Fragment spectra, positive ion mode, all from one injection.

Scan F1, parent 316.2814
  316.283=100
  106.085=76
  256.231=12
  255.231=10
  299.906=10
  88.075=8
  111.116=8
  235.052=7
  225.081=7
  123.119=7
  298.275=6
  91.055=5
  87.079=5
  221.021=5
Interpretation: Ion formula probably C18H38NO3+. (p = 0.76). It comes off at 356 s.
Peak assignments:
- m/z 88.075 C4H10NO+
- m/z 91.055 C7H7+
- m/z 106.085 C4H12NO2+
- m/z 111.116 C8H15+
- m/z 255.231 C16H31O2+ (loss of C2H7NO)
- m/z 298.275 C18H36NO2+ (loss of H2O)
- m/z 316.283 C18H38NO3+ (precursor)
Chance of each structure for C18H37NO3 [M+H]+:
- 0.34 N,N-bis(2-hydroxyethyl)tetradecanamide, CCCCCCCCCCCCCC(=O)N(CCO)CCO
- 0.66 other

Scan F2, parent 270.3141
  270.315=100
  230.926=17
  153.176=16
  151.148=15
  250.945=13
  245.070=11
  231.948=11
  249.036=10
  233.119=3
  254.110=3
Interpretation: Ion formula probably C18H40N+. This scan alone may not settle the call. It comes off at 356 s.

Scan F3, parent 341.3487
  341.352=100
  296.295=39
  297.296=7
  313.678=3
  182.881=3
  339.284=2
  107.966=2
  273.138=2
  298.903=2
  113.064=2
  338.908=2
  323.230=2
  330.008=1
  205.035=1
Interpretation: Ion formula probably C21H45N2O+. This scan alone may not settle the call. (p = 0.70). It comes off at 357 s.
Peak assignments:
- m/z 296.295 C19H38NO+ (loss of C2H7N)
- m/z 341.352 C21H45N2O+ (precursor)
Chance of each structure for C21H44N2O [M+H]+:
- 0.28 N-[3-(dimethylamino)propyl]hexadecanamide, CCCCCCCCCCCCCCCC(=O)NCCCN(C)C
- 0.03 N-[2-(dimethylamino)ethyl]heptadecanamide, CCCCCCCCCCCCCCCCC(=O)NCCN(C)C
- 0.69 other

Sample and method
Sample origin: Homo sapiens
Mass spectrometer: maXis
Method: C18 reverse phase, ESI positive, maXis
Extract: ethanol-water 1:1
Clinical group: healthy
Material: facial skin swab
Project: Shiseido skin samples
Keywords: skin, beauty products
